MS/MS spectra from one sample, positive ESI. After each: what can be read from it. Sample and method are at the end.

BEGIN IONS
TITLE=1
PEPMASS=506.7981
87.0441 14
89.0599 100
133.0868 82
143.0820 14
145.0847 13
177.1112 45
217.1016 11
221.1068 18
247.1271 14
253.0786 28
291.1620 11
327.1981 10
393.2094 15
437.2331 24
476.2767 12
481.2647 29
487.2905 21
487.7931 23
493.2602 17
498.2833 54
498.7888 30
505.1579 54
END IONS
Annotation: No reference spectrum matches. No formula scored well. Low-mass fragments fit 89.0599 C4H9O2+, 87.0441 C4H7O2+. tR 3.5 min.

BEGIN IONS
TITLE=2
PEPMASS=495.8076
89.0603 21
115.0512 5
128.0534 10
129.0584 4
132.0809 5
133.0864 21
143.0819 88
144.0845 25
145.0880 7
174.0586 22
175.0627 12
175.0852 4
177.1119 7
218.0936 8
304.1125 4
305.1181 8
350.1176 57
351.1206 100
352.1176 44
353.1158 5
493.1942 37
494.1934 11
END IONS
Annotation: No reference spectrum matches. No formula scored well. Low-mass fragments fit 133.0864 C6H13O3+, 132.0809 C9H10N+, 89.0603 C4H9O2+. tR 3.5 min.

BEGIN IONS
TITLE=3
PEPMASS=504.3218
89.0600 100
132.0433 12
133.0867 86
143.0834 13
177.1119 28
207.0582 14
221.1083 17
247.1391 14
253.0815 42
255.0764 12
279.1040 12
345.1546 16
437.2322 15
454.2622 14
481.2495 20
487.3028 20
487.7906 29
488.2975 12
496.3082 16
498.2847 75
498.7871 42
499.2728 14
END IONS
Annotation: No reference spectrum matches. No formula scored well. Low-mass fragments fit 133.0867 C6H13O3+, 89.0600 C4H9O2+. tR 3.5 min.

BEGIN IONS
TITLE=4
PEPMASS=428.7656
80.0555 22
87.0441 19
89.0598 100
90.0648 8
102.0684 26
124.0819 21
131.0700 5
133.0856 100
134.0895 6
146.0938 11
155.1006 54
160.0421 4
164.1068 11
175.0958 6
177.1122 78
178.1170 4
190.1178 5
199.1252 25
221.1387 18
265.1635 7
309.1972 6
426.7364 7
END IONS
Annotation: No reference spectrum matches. No formula scored well. Low-mass fragments fit 89.0598 C4H9O2+, 87.0441 C4H7O2+. tR 3.5 min.

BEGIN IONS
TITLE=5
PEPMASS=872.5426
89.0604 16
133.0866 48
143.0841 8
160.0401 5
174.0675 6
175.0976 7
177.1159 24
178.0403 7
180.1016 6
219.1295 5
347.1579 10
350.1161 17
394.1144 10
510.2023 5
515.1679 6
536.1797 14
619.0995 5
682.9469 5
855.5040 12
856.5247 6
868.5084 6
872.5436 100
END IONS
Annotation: Ion formula probably C38H82NO20+. Confidence 0.75. tR 3.5 min.
Peak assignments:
- 872.5436 = C38H82NO20+ precursor
- 394.1144 = C18H20NO9+
- 350.1161 = C24H16NO2+
- 347.1579 = C15H25NO8+•
- 180.1016 = C10H14NO2+
- 174.0675 = C11H10O2+•
- 133.0866 = C6H13O3+
- 89.0604 = C4H9O2+

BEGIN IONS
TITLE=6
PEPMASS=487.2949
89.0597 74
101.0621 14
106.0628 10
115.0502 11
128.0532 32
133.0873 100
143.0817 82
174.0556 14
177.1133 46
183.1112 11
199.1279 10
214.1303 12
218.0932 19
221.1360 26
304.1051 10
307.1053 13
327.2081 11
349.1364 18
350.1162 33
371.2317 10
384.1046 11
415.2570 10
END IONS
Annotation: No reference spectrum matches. No formula scored well. Low-mass fragments fit 89.0597 C4H9O2+. tR 3.5 min.

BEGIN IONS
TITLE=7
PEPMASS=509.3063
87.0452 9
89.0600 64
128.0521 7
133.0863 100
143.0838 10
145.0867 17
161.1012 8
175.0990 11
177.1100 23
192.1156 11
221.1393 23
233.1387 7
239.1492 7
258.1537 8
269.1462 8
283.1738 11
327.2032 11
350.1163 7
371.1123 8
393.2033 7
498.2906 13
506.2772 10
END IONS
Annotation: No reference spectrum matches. No formula scored well. Low-mass fragments fit 133.0863 C6H13O3+, 89.0600 C4H9O2+. tR 3.5 min.

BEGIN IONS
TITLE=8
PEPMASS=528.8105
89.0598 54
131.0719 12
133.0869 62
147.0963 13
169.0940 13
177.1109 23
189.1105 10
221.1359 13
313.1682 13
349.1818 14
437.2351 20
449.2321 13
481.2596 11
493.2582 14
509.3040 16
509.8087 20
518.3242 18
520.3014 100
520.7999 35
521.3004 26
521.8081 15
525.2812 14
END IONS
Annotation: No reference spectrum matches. No formula scored well. Low-mass fragments fit 89.0598 C4H9O2+. tR 3.5 min.

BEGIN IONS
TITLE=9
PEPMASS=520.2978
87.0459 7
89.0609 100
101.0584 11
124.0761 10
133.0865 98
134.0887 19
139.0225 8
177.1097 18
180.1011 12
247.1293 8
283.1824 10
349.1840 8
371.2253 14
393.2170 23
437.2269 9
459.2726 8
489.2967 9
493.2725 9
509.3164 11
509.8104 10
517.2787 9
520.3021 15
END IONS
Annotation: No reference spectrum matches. No formula scored well. Low-mass fragments fit 133.0865 C6H13O3+, 124.0761 C7H10NO+. tR 3.5 min.

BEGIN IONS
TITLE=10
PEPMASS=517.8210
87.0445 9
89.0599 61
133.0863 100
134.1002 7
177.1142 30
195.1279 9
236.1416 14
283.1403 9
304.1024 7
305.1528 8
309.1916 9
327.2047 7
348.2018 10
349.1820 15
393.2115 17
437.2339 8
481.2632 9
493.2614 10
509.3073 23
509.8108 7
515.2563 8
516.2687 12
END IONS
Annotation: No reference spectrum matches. No formula scored well. Low-mass fragments fit 133.0863 C6H13O3+, 89.0599 C4H9O2+, 87.0445 C4H7O2+. tR 3.5 min.

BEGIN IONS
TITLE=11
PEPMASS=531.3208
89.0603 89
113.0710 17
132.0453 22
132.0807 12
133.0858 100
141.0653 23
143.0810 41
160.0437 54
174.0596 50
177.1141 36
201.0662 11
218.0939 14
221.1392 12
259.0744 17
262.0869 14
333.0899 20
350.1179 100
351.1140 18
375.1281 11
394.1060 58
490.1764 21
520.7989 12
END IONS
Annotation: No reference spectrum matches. No formula scored well. Low-mass fragments fit 143.0810 C6H11N2O2+, 141.0653 C6H9N2O2+, 132.0807 C9H10N+, 113.0710 C5H9N2O+, 89.0603 C4H9O2+. tR 3.5 min.

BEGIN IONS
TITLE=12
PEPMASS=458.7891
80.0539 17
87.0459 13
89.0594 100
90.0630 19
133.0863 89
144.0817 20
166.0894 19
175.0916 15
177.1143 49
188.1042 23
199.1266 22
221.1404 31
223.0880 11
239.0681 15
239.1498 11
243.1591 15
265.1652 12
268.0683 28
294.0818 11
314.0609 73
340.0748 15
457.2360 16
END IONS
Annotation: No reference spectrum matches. No formula scored well. Low-mass fragments fit 133.0863 C6H13O3+, 89.0594 C4H9O2+. tR 3.5 min.

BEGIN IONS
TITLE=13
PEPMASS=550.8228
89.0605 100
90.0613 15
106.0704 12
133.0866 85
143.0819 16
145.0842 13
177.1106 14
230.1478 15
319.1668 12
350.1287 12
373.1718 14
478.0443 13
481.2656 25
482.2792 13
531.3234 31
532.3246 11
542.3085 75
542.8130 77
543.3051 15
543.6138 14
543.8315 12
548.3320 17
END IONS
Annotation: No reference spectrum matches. No formula scored well. Low-mass fragments fit 133.0866 C6H13O3+, 89.0605 C4H9O2+. tR 3.5 min.

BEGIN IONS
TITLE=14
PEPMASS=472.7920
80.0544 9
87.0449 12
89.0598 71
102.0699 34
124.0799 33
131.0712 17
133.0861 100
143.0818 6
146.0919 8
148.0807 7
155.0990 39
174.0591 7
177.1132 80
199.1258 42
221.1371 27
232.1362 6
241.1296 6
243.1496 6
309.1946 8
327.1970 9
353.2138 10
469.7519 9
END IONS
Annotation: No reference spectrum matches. No formula scored well. Low-mass fragments fit 146.0919 C5H12N3O2+, 133.0861 C6H13O3+, 89.0598 C4H9O2+. tR 3.6 min.

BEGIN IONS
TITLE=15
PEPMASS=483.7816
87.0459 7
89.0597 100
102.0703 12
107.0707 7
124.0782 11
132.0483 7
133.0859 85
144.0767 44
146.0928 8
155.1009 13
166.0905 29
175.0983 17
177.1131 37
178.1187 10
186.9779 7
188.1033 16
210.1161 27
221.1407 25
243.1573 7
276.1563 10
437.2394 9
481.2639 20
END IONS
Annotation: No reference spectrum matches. No formula scored well. Low-mass fragments fit 133.0859 C6H13O3+, 107.0707 C4H11O3+, 89.0597 C4H9O2+. tR 3.6 min.

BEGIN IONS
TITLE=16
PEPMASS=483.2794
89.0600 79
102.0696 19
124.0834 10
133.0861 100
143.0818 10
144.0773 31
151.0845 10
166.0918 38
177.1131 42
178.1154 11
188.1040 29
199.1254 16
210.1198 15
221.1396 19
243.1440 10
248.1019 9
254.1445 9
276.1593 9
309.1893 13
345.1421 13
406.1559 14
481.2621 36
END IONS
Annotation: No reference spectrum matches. No formula scored well. Low-mass fragments fit 133.0861 C6H13O3+, 89.0600 C4H9O2+. tR 3.6 min.

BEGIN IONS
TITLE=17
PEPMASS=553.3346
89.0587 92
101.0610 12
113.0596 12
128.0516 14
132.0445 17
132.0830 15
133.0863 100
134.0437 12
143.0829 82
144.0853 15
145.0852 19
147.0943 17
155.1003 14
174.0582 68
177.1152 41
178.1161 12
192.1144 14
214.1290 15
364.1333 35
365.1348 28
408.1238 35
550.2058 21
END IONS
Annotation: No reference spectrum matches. No formula scored well. Low-mass fragments fit 133.0863 C6H13O3+, 89.0587 C4H9O2+. tR 3.6 min.

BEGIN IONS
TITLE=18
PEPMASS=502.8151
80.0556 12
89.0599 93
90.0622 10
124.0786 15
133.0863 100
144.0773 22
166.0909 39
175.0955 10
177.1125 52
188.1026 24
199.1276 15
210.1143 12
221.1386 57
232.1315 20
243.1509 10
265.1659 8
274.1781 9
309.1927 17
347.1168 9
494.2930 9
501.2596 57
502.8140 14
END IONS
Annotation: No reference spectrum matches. No formula scored well. Low-mass fragments fit 133.0863 C6H13O3+, 89.0599 C4H9O2+. tR 3.6 min.

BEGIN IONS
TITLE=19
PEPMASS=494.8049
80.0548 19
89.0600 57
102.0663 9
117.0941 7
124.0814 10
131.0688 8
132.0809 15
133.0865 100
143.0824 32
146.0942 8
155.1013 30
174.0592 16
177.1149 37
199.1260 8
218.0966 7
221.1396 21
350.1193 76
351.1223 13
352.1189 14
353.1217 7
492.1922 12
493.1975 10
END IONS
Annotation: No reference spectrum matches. No formula scored well. Low-mass fragments fit 133.0865 C6H13O3+, 132.0809 C9H10N+, 89.0600 C4H9O2+. tR 3.6 min.

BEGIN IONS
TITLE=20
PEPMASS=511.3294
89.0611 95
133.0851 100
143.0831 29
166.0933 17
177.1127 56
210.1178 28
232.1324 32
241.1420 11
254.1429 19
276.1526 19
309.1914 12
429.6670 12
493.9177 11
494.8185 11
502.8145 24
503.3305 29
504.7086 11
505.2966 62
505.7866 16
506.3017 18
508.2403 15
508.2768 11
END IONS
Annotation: Ion formula probably C28H47O8+. This scan alone may not settle the call. tR 3.6 min.

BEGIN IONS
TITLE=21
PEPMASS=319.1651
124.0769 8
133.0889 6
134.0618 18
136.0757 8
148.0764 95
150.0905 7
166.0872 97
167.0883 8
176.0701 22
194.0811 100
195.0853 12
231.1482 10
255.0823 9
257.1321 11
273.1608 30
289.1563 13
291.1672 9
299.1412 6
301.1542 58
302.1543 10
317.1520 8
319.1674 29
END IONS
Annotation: Ion formula probably C17H23N2O4+. This scan alone may not settle the call. tR 3.6 min.

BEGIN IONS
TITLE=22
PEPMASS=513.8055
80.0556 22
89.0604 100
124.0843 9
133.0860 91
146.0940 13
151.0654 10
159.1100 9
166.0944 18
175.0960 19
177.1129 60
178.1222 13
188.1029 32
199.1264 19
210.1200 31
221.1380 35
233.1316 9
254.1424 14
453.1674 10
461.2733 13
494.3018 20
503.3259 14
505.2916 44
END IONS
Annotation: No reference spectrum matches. No formula scored well. Low-mass fragments fit 133.0860 C6H13O3+, 89.0604 C4H9O2+. tR 3.6 min.

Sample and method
Organism or sample type: Homo sapiens
Instrument: maXis impact HD
Extract: 90% ethanol-water
Method: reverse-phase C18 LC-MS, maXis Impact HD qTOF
Material: stool (fecal swab)
Study: American Gut Phase 1 - Metabolomics
Tags: human, stool, fecal, metabolome
